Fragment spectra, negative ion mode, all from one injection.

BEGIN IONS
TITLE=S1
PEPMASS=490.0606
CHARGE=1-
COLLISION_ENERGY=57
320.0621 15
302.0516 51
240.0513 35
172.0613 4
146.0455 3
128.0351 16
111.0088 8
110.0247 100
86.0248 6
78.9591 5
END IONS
Ranked ion formulas (unconfirmed): C14H21NO16P- (score 0.86, explains 92%). Top candidate: [M-H]- of C14H22NO16P. Assuming C14H21NO16P-: peaks explained: 320.0621 C11H14NO10-, 302.0516 C11H12NO9-, 240.0513 C10H10NO6-, 128.0351 C5H6NO3-, 111.0088 C5H3O3-, 110.0247 C5H4NO2-, 86.0248 C3H4NO2-, 78.9591 O3P-. Observed at 527 s.

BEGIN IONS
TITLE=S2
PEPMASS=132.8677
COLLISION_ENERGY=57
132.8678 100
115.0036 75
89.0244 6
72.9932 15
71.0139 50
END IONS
No confident match or formula. The spectrum may be mixed. Observed at 527 s.

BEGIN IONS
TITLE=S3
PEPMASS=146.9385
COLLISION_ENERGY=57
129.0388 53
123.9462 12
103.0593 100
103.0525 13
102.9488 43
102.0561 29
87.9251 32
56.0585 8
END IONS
Probably not a sample metabolite as such: iron adduct ion, FeC2H3O4-. (p = 0.93) The spectrum may be mixed. Observed at 529 s.

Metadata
Source: Homo sapiens; Rickettsia parkeri
MS platform: Thermo Q Exactive HF hybrid Orbitrap
Strain: A549
Time: 4 days
Treatment: Rickettsia parkeri infection
Material: A549 cells
Sample metadata: genotype: Rickettsia parkeri & human
Project: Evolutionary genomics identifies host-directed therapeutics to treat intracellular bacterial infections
